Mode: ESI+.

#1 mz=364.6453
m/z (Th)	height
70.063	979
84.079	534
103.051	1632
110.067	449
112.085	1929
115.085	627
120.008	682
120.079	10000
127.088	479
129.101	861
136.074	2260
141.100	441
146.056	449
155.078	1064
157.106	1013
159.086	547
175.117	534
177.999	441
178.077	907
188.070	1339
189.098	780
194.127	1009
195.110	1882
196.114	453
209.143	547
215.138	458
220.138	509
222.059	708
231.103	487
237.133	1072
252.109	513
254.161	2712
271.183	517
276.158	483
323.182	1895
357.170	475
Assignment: Fragments with one fitting formula: 115.085 C5H11N2O+, 84.079 C5H10N+, 70.063 C4H8N+. Formula: undetermined. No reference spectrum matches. Observed at 0.9 min.

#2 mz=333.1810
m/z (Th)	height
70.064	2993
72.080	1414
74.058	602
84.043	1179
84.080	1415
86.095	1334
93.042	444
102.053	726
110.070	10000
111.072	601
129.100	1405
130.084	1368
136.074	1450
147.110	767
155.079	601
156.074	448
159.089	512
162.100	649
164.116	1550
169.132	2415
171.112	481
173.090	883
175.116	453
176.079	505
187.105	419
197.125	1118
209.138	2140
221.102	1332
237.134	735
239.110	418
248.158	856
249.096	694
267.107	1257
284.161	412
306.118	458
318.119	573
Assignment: Fragments with one fitting formula: 147.110 C6H15N2O2+, 102.053 C4H8NO2+, 86.095 C5H12N+, 84.080 C5H10N+, 74.058 C3H8NO+, 72.080 C4H10N+, 70.064 C4H8N+. Commonly read as 70.064 (proline immonium), though other structures fit. Formula: undetermined. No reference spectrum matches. Observed at 1.0 min.

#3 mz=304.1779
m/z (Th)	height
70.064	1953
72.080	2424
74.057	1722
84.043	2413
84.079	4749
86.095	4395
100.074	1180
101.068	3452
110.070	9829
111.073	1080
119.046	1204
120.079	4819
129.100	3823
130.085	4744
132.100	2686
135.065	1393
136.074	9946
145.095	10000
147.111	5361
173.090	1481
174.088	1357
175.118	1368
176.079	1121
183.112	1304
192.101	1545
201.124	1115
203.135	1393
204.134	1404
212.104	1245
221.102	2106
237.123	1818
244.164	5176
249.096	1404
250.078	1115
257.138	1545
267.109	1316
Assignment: Fragments with one fitting formula: 101.068 C4H9N2O+, 86.095 C5H12N+, 84.079 C5H10N+, 72.080 C4H10N+, 70.064 C4H8N+. Commonly read as 86.095 (leucine or isoleucine immonium), 84.079 (lysine or pipecolate immonium), 70.064 (proline immonium), though other structures fit. Formula: undetermined. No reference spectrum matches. Observed at 1.0 min.

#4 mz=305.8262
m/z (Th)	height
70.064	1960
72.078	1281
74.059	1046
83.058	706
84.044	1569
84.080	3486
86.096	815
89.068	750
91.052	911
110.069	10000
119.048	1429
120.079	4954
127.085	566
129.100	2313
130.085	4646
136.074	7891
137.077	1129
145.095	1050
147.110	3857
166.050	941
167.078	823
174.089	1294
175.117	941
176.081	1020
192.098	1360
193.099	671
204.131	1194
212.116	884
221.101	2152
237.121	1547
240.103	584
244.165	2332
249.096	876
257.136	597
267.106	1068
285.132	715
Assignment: Fragments with one fitting formula: 86.096 C5H12N+, 84.080 C5H10N+, 74.059 C3H8NO+, 70.064 C4H8N+. Commonly read as 84.080 (lysine or pipecolate immonium), 70.064 (proline immonium), though other structures fit. Formula: undetermined. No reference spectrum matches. Observed at 1.1 min.

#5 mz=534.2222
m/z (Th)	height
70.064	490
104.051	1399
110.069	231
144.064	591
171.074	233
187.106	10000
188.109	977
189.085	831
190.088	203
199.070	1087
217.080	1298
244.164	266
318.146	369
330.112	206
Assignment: C21H36N5O9S+; most likely C21H35N5O9S as [M+H]+. No structure assigned. (p = 0.73). Observed at 1.1 min.
Peaks: 199.070: C8H11N2O4+; 189.085: C7H13N2O4+; 187.106: C8H15N2O3+; 144.064: C6H10NO3+; 104.051: C4H10NS+; 70.064: C4H8N+

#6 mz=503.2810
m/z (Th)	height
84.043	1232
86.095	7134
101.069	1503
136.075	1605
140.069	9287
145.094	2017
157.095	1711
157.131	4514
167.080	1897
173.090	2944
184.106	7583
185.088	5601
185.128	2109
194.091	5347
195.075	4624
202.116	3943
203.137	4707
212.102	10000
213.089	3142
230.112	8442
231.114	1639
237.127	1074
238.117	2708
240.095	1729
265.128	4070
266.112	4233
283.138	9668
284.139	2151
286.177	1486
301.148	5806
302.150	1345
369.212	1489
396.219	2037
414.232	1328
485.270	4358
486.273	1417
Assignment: C21H39N6O8+; most likely C21H38N6O8 as [M+H]+. No structure assigned. Likely class: Carboxylic acids and derivatives. (p = 0.87). Observed at 1.1 min.
Candidates for C21H38N6O8 [M+H]+, with the chance of each: CC(C)CC(NC(=O)C(C)NC(=O)C(NC(=O)C(N)CCC(N)=O)C(C)O)C(=O)NC(C)C(=O)O (in silico) 0.13; something else 0.87
Peaks: 485.270: C21H37N6O7+ loss of H2O; 414.232: C18H32N5O6+ loss of C3H7NO2; 396.219: C18H30N5O5+; 369.212: C17H29N4O5+; 301.148: C12H21N4O5+; 266.112: C12H16N3O4+; 240.095: C10H14N3O4+; 238.117: C11H16N3O3+; 230.112: C9H16N3O4+; 212.102: C9H14N3O3+; 203.137: C9H19N2O3+; 195.075: C9H11N2O3+; 194.091: C9H12N3O2+; 185.128: C9H17N2O2+; 184.106: C8H14N3O2+; 173.090: C7H13N2O3+; 167.080: C8H11N2O2+; 157.095: C7H13N2O2+; 140.069: C7H10NO2+; 86.095: C5H12N+

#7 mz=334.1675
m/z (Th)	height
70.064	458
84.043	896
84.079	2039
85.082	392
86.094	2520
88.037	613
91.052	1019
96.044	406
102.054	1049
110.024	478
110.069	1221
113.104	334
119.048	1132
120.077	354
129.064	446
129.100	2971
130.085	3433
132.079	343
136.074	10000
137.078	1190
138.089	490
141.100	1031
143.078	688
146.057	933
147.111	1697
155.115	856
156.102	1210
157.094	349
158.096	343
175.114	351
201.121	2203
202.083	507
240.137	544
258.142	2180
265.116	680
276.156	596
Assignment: Fragments with one fitting formula: 156.102 C8H14NO2+, 102.054 C4H8NO2+, 88.037 C3H6NO2+, 86.094 C5H12N+, 84.079 C5H10N+. Commonly read as 86.094 (leucine or isoleucine immonium), 84.079 (lysine or pipecolate immonium), though other structures fit. Formula: undetermined. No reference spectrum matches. Observed at 1.1 min.

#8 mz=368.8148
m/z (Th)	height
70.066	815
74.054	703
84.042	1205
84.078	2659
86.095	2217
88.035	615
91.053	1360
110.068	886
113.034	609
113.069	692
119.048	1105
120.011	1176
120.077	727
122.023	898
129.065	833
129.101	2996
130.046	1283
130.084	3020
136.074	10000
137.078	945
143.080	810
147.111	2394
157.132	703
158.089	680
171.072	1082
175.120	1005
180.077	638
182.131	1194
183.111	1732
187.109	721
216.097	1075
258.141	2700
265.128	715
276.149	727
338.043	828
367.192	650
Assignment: Fragments with one fitting formula: 86.095 C5H12N+, 70.066 C4H8N+. Commonly read as 86.095 (leucine or isoleucine immonium), though other structures fit. Formula: undetermined. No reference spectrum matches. Observed at 1.2 min.

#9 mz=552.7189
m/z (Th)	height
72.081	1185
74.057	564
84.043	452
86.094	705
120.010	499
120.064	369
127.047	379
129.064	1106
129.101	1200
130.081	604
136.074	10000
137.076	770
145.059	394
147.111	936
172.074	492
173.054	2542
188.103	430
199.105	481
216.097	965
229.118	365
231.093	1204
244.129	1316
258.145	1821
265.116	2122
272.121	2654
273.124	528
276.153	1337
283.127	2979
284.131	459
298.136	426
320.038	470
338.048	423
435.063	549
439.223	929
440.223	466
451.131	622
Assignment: Fragments with one fitting formula: 86.094 C5H12N+, 72.081 C4H10N+. Formula: undetermined. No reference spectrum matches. Observed at 1.3 min.

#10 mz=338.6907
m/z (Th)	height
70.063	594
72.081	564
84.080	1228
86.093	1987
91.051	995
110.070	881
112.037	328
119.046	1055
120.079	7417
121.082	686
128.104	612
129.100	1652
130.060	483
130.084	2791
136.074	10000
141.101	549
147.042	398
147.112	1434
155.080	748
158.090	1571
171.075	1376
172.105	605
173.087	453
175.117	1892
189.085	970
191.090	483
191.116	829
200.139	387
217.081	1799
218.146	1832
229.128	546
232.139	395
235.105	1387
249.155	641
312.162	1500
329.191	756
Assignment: Fragments with one fitting formula: 84.080 C5H10N+, 72.081 C4H10N+, 70.063 C4H8N+. Formula: undetermined. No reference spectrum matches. Observed at 1.4 min.

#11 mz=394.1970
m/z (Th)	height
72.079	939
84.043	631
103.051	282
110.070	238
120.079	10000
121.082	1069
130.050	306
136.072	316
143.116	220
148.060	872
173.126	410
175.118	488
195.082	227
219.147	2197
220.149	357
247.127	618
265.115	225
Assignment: C19H28N3O6+; most likely C19H27N3O6 as [M+H]+. No structure assigned. (p = 0.95). Observed at 1.4 min.
Candidates for C19H27N3O6 [M+H]+, with the chance of each: Phe-Val-Glu, CC(C)C(NC(=O)C(N)Cc1ccccc1)C(=O)NC(CCC(=O)O)C(=O)O 0.23; Val-Phe-Glu, CC(C)C(N)C(=O)NC(Cc1ccccc1)C(=O)NC(CCC(=O)O)C(=O)O 0.05; something else 0.72
Peaks: 247.127: C10H19N2O5+; 219.147: C13H19N2O+; 173.126: C8H17N2O2+; 148.060: C5H10NO4+; 84.043: C4H6NO+; 72.079: C4H10N+

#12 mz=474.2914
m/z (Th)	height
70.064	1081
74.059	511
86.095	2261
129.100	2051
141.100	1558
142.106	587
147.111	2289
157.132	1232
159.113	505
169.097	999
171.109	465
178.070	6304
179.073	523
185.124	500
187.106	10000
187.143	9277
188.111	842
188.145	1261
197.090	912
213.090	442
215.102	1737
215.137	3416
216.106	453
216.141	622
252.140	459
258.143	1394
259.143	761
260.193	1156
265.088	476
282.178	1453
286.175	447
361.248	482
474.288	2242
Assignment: Fragments with one fitting formula: 86.095 C5H12N+, 74.059 C3H8NO+, 70.064 C4H8N+. Commonly read as 86.095 (leucine or isoleucine immonium), though other structures fit. Ranked ion formulas (unconfirmed): C26H40N3O5+, score 0.11. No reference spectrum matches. Observed at 1.5 min.

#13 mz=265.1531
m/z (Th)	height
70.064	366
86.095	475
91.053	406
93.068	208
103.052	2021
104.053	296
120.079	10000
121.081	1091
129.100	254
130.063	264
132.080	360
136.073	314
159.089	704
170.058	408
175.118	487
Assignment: Likely Phenylalanylvaline, CC(C)C(NC(=O)C(N)Cc1ccccc1)C(=O)O or a close isomer (C14H20N2O3, [M+H]+). Likely class: Carboxylic acids and derivatives. (p = 0.74). Observed at 1.5 min.
Candidates for C14H20N2O3 [M+H]+, with the chance of each: Phenylalanylvaline, CC(C)C(NC(=O)C(N)Cc1ccccc1)C(=O)O 0.74; something else 0.26
Peaks: 170.058: C11H8NO+ loss of C3H13NO2; 103.052: C8H7+; 91.053: C7H7+; 86.095: C5H12N+

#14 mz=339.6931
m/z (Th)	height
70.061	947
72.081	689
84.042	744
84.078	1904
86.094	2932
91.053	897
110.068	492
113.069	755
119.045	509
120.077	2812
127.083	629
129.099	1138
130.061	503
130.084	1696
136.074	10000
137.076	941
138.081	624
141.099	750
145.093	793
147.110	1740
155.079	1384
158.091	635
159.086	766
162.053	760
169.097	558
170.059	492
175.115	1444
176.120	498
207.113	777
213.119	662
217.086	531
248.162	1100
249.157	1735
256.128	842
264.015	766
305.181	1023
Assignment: Fragments with one fitting formula: 86.094 C5H12N+, 72.081 C4H10N+. Commonly read as 86.094 (leucine or isoleucine immonium), though other structures fit. Formula: undetermined. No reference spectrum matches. Observed at 1.5 min.

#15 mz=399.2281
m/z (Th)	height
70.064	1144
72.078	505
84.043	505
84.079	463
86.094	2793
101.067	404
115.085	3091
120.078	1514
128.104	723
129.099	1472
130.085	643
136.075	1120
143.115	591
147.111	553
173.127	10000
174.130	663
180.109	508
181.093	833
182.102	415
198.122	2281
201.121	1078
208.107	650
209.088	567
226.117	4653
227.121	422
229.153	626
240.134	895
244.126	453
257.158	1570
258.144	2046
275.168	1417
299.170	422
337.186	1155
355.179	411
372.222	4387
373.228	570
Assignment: Fragments with one fitting formula: 115.085 C5H11N2O+, 86.094 C5H12N+, 70.064 C4H8N+. Commonly read as 86.094 (leucine or isoleucine immonium), though other structures fit. Formula: undetermined. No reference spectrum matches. Observed at 1.6 min.

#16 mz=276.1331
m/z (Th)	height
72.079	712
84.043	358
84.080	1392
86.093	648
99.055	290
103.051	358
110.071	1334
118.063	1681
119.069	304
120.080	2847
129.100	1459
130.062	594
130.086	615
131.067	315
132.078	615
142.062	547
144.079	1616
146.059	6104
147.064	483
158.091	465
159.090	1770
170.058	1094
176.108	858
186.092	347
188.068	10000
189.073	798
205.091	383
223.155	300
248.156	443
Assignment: [M+H]+ of C14H17N3O3; a weak lead is Alanyl-tryptophan, CC(N)C(=O)NC(Cc1c[nH]c2ccccc12)C(=O)O or something close to it. Likely class: Carboxylic acids and derivatives. A better scan would help confirm this. (p = 0.66). Observed at 1.6 min.
Candidates for C14H17N3O3 [M+H]+, with the chance of each: Alanyl-tryptophan, CC(N)C(=O)NC(Cc1c[nH]c2ccccc12)C(=O)O 0.66; something else 0.34
Peaks: 188.068: C11H10NO2+ loss of C3H8N2O; 170.058: C11H8NO+; 159.090: C10H11N2+; 158.091: C6H12N3O2+; 146.059: C9H8NO+; 144.079: C10H10N+; 132.078: C9H10N+; 130.086: C6H12NO2+; 118.063: C8H8N+; 110.071: C5H8N3+; 84.080: C5H10N+; 72.079: C4H10N+

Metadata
Sample origin: Mus musculus
Instrument: maXis
Time: day 15
Sex: female
Method: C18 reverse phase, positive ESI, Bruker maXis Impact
Extract: 50% methanol
Health: unhealthy (Salmonella infected)
Material: feces
Treatment: Salmonella infection
Data set: SEED - Mouse Fecal Samples
MassIVE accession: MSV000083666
